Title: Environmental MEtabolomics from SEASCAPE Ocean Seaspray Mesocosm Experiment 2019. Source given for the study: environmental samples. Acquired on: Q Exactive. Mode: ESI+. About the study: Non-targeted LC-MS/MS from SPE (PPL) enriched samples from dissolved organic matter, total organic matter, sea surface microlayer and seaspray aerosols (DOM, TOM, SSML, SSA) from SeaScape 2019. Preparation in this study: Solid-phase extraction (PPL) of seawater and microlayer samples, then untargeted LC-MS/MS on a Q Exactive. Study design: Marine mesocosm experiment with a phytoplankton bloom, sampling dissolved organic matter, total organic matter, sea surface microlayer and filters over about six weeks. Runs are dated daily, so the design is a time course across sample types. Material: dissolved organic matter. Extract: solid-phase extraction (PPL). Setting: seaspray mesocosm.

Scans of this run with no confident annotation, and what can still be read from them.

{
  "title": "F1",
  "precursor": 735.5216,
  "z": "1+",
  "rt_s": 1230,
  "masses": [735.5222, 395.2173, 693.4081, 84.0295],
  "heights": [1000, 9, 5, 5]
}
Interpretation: Ion formula probably C37H76NaO12+. This ion alone may not settle the call.

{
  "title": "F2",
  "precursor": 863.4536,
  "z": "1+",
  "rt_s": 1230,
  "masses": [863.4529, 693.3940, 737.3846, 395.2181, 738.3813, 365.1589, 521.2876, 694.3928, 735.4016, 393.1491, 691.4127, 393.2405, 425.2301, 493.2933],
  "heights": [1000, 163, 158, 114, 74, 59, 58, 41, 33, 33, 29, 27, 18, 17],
  "annotation": ["C47H68NaO13+ (precursor)", "C39H58NaO9+ (loss of C8H10O4)", "C40H58NaO11+ (loss of C7H10O2)", "C23H32NaO4+", "", "C19H25O7+", "", "C37H58O12+•", "", "C27H21O3+", "", "", "", ""]
}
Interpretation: Ion C47H68NaO13+, likely [M+Na]+ of C47H68O13; structure open. This ion alone may not settle the call. Confidence 0.79.

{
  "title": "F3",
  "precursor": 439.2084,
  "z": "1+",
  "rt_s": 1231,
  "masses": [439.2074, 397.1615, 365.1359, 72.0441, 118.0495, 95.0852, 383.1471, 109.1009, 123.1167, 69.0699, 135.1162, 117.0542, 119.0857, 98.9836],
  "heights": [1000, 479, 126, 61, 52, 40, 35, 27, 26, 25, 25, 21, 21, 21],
  "annotation": ["C24H32NaO6+ (precursor)", "C21H26NaO6+ (loss of C3H6)", "C20H22NaO5+ (loss of C4H10O)", "", "", "C7H11+", "C20H24NaO6+ (loss of C4H8)", "C8H13+", "C9H15+", "C5H9+", "C10H15+", "C5H9O3+", "C9H11+", ""]
}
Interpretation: Ion formula probably C24H32NaO6+. Confidence 0.51.

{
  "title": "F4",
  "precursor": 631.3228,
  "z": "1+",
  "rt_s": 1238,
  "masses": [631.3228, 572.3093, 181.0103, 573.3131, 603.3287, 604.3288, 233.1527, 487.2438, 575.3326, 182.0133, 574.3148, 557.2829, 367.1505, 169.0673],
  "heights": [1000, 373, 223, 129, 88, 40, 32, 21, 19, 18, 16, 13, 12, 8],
  "annotation": ["C36H48NaO8+ (precursor)", "C34H45NaO6+•", "C6H6NaO5+", "", "C35H48NaO7+ (loss of CO)", "", "C15H21O2+", "C29H36NaO5+ (loss of C7H12O3)", "C34H48NaO6+ (loss of C2O2)", "", "", "", "", ""]
}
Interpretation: Ion formula probably C36H48NaO8+. Confidence 0.51.

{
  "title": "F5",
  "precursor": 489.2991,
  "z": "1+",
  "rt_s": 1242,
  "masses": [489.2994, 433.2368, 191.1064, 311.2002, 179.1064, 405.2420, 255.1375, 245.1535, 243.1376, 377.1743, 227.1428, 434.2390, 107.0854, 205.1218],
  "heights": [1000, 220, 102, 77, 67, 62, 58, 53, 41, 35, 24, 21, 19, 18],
  "annotation": ["C32H41O4+ (precursor)", "C28H33O4+ (loss of C4H8)", "C12H15O2+", "C21H27O2+ (loss of C11H14O2)", "C11H15O2+", "C27H33O3+ (loss of C5H8O)", "C17H19O2+", "C16H21O2+", "C16H19O2+", "C24H25O4+ (loss of C8H16)", "C16H19O+", "", "C8H11+", "C13H17O2+"]
}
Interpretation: Ion formula probably C32H41O4+. Confidence 0.67.

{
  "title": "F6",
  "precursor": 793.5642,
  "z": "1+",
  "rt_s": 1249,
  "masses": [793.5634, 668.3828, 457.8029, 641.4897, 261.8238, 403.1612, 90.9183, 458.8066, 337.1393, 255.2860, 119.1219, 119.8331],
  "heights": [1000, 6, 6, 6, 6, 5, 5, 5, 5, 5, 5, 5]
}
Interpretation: Ion formula probably C40H82NaO13+. This ion alone may not settle the call.

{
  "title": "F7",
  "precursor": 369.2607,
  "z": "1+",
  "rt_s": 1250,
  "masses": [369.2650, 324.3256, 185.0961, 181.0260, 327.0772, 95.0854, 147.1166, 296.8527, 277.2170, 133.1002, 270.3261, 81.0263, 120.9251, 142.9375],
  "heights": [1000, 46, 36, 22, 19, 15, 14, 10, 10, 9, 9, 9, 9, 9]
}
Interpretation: Fragments with one fitting formula: 147.1166 C11H15+, 95.0854 C7H11+.

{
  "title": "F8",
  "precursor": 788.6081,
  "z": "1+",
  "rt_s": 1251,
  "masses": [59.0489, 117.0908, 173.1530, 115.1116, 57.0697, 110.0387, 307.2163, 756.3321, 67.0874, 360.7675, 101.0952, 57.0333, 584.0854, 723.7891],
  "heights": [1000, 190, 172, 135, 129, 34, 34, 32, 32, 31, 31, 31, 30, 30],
  "annotation": ["C3H7O+", "C6H13O2+", "C10H21O2+", "C7H15O+", "C4H9+", "", "", "", "", "", "", "", "", ""]
}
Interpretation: Ion C40H86NO13+, likely [M+NH4]+ of C40H82O13; structure open. Likely class: Organooxygen compounds. Confidence 0.85.
Chance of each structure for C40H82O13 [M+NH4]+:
- CCCCOCC(C)OCC(C)OCC(C)OCC(C)OCC(C)OCC(C)OCC(C)OCC(C)OCC(C)OCC(C)OCC(C)OCC(C)O 40%
- CCCCOC(C)COC(C)COC(C)COC(C)COC(C)COC(C)COC(C)COC(C)COC(C)COC(C)COC(C)COC(C)CO 26%
- other 34%

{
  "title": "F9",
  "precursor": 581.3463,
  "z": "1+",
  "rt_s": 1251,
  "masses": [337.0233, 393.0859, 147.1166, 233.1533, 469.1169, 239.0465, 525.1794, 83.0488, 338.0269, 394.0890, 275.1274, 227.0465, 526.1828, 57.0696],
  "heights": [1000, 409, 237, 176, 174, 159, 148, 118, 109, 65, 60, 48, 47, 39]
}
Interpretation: Fragments with one fitting formula: 147.1166 C11H15+, 83.0488 C5H7O+.

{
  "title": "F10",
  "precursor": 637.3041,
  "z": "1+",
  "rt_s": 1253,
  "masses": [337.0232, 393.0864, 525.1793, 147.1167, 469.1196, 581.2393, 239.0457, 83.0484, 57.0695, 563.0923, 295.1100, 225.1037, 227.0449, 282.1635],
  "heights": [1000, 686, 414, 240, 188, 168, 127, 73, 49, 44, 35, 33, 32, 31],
  "annotation": ["C11H15O8P2+", "C15H23O8P2+", "C25H35O8P2+ (loss of C8H16)", "C11H15+", "", "", "C11H12O4P+", "C5H7O+", "C4H9+", "", "", "", "", ""]
}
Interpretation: Tentatively CC(C)(C)c1ccc(OP2(=O)OCC3(CO2)COP(=O)(Oc2ccc(C(C)(C)C)cc2C(C)(C)C)OC3)c(C(C)(C)C)c1 (C33H50O8P2, [M+H]+). Confidence 0.63.
Chance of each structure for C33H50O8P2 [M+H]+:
- CC(C)(C)c1ccc(OP2(=O)OCC3(CO2)COP(=O)(Oc2ccc(C(C)(C)C)cc2C(C)(C)C)OC3)c(C(C)(C)C)c1 63%
- other 37%

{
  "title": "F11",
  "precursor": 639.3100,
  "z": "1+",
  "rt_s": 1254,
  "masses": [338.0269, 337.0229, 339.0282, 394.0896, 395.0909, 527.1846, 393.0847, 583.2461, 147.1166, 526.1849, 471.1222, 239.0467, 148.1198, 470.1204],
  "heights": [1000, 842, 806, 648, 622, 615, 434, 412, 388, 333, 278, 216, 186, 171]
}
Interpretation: Losses from the precursor: C4H8 to 583.2461. Fragments with one fitting formula: 147.1166 C11H15+.

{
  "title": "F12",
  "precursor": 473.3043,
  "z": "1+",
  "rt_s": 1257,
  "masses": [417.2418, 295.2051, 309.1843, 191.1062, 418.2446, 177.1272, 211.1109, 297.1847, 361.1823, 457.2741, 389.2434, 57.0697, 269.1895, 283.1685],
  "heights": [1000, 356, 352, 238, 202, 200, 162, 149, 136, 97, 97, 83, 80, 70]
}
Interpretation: Losses from the precursor: C4H8 to 417.2418. Fragments with one fitting formula: 57.0697 C4H9+.

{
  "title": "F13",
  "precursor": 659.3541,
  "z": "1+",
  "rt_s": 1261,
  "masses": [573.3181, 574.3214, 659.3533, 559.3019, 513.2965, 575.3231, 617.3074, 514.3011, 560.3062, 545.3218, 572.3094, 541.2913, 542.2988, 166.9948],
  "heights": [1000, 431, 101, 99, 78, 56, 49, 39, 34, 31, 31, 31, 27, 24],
  "annotation": ["", "", "C38H52NaO8+ (precursor)", "C33H44NaO6+ (loss of C5H8O2)", "C32H42NaO4+ (loss of C6H10O4)", "", "C35H46NaO8+ (loss of C3H6)", "", "", "", "", "", "", ""]
}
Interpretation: Ion formula probably C38H52NaO8+. This ion alone may not settle the call. Confidence 0.79.

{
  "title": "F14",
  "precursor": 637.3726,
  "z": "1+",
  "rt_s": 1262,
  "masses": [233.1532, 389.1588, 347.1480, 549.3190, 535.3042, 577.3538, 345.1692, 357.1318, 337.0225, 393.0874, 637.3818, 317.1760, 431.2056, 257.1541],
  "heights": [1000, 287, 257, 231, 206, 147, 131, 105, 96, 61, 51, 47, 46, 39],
  "annotation": ["C15H21O2+", "C21H25O7+", "C19H23O6+", "C34H45O6+ (loss of C4H8O2)", "C33H43O6+ (loss of C5H10O2)", "", "C20H25O5+", "C20H21O6+", "", "", "", "", "C24H31O7+", ""]
}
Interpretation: Ion C38H53O8+, likely [M+H]+ of C38H52O8; structure open. Confidence 0.70.

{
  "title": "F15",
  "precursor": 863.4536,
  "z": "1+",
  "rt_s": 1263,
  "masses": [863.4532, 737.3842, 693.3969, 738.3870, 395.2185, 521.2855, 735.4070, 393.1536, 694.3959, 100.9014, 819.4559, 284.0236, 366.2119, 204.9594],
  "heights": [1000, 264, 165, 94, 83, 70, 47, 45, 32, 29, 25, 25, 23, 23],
  "annotation": ["C47H68NaO13+ (precursor)", "C40H58NaO11+ (loss of C7H10O2)", "", "", "C23H32NaO4+", "C30H42NaO6+", "", "C20H25O8+", "", "", "", "", "", "C3H2NaO9+"]
}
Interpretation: Ion C47H68NaO13+, likely [M+Na]+ of C47H68O13; structure open. This ion alone may not settle the call. Confidence 0.88.

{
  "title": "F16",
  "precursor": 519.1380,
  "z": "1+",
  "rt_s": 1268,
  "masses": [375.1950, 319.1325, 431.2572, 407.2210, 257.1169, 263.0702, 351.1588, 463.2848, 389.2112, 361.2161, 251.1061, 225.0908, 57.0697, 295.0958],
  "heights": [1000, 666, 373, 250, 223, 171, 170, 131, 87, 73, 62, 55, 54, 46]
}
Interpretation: Reads as siloxane background ion. A better scan would help confirm this. Confidence 0.93.

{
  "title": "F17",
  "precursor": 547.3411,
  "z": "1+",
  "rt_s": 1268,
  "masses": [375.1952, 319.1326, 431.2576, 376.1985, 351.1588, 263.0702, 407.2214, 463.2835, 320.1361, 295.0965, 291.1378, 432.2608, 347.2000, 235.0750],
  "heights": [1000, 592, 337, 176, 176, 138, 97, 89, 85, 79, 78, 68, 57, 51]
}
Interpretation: Ranked ion formulas (unconfirmed): C35H47O5+ 0.74. If C35H47O5+: fragments: 463.2835 C30H39O4+, 431.2576 C29H35O3+, 407.2214 C26H31O4+, 375.1952 C25H27O3+, 351.1588 C22H23O4+, 347.2000 C24H27O2+, 319.1326 C21H19O3+, 295.0965 C18H15O4+, 291.1378 C20H19O2+, 263.0702 C17H11O3+, 235.0750 C16H11O2+.

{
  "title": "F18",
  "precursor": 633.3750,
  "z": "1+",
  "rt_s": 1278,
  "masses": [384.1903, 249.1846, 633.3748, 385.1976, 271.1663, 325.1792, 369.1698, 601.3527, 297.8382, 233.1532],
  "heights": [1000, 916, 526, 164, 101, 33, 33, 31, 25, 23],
  "annotation": ["C21H29NaO5+•", "C16H25O2+", "C37H54NaO7+ (precursor)", "C21H30NaO5+", "C16H24NaO2+", "", "", "", "", ""]
}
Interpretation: Ion formula probably C37H54NaO7+. Confidence 0.68.

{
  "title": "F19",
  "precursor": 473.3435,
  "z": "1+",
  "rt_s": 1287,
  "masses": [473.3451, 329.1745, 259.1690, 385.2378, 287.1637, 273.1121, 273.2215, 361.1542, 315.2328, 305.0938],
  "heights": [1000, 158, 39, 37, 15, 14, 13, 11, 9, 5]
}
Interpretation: Ion formula probably C24H50NaO7+. This ion alone may not settle the call.

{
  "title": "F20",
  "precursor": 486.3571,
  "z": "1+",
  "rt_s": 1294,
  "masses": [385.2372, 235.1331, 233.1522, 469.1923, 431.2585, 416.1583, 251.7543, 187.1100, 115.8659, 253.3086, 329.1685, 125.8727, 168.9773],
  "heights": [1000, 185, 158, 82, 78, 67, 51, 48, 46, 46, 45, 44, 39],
  "annotation": ["C24H33O4+ (loss of C6H15N)", "C14H19O3+", "C15H21O2+", "", "", "", "", "", "", "", "", "", ""]
}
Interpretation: Ion formula probably C30H48NO4+. A better scan would help confirm this. Confidence 0.75.

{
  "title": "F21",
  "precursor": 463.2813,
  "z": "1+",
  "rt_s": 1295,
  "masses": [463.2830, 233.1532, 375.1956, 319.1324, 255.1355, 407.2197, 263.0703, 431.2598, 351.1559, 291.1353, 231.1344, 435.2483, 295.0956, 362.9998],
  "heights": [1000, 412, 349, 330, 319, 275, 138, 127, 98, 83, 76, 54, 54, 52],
  "annotation": ["C28H40NaO4+ (precursor)", "C15H21O2+", "", "", "C15H20NaO2+", "C24H32NaO4+ (loss of C4H8)", "", "", "C20H24NaO4+ (loss of C8H16)", "C18H20NaO2+ (loss of C10H20O2)", "C13H20NaO2+", "C26H36NaO4+ (loss of C2H4)", "", ""]
}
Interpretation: Ion C28H40NaO4+, likely [M+Na]+ of C28H40O4; structure open. Likely class: Prenol lipids. A better scan would help confirm this. Confidence 0.92.
Chance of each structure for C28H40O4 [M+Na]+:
- CCCCCC=CC(C)=CC=CC(=O)OC1CCC2C(O)c3occ(C)c3CC2(C)C1C 6%
- CCCCCC=CC(C)=CC=CC(=O)OC1CCC2C(=O)C(=O)C(=C(C)C)CC2(C)C1C (in silico) 5%
- other 89%

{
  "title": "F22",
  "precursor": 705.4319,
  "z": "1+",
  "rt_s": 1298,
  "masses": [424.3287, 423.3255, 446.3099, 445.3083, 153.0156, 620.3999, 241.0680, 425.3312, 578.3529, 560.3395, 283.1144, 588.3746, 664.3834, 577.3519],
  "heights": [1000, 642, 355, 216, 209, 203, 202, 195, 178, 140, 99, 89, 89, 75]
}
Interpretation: Ion formula probably C41H62NaO8+.

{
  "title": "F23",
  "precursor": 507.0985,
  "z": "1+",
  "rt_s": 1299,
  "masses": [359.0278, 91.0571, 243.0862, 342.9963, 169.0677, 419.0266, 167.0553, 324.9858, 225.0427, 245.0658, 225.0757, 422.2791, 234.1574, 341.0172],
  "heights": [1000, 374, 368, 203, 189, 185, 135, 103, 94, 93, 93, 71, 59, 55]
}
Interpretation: Reads as siloxane background ion. Confidence 0.95.

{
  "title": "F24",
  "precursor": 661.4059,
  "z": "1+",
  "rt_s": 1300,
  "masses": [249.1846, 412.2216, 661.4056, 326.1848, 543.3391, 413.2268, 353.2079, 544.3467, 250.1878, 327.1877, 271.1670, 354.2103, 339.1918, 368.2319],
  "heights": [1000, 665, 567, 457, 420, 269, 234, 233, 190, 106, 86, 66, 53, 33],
  "annotation": ["C16H25O2+", "C23H33NaO5+•", "C39H58NaO7+ (precursor)", "C19H27NaO3+•", "", "", "C21H30NaO3+", "", "", "", "C16H24NaO2+", "", "C20H28NaO3+", ""]
}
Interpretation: Ion formula probably C39H58NaO7+. Confidence 0.68.

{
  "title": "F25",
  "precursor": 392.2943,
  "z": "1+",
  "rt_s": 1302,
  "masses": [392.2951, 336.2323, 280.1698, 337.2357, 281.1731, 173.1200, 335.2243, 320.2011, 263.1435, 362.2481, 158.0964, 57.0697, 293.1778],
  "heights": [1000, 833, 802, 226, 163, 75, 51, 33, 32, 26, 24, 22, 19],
  "annotation": ["C27H38NO+ (precursor)", "C23H30NO+ (loss of C4H8)", "C19H22NO+ (loss of C8H16)", "", "", "", "", "", "", "", "", "", ""]
}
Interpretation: Ion C27H38NO+, likely [M+H]+ of C27H37NO; structure open. Confidence 0.79.

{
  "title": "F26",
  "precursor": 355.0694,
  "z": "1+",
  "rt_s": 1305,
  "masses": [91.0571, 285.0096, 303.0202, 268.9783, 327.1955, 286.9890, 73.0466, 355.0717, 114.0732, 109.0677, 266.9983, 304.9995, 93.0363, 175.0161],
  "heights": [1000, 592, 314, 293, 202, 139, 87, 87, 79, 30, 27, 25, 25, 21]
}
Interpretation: Reads as siloxane background ion. Confidence 0.95.

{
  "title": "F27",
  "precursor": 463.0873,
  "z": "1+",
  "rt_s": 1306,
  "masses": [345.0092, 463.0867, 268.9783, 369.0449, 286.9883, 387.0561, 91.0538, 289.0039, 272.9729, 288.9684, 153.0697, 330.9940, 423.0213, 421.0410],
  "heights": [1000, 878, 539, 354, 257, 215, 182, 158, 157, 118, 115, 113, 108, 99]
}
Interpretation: Fragments with one fitting formula: 91.0538 C7H7+. Often a marker: 91.0538 (benzyl or tropylium); isomers are possible.

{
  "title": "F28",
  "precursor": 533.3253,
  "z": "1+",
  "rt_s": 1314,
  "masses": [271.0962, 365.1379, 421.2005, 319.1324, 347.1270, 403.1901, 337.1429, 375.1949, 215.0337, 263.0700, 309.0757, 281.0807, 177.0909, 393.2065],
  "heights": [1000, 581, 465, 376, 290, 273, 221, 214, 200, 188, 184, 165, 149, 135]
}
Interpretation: Ranked ion formulas (unconfirmed): C34H45O5+ 0.85. If C34H45O5+: peaks explained: 421.2005 C26H29O5+, 403.1901 C26H27O4+, 393.2065 C25H29O4+, 375.1949 C25H27O3+, 365.1379 C22H21O5+, 347.1270 C22H19O4+, 337.1429 C21H21O4+, 319.1324 C21H19O3+, 309.0757 C18H13O5+, 281.0807 C17H13O4+, 271.0962 C16H15O4+, 263.0700 C17H11O3+, 215.0337 C12H7O4+, 177.0909 C11H13O2+.

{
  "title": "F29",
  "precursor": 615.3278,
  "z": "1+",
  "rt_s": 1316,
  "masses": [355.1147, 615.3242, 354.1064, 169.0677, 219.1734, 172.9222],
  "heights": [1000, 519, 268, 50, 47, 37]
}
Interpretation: Ranked ion formulas (unconfirmed): C34H51N2O4S2+ 0.09.
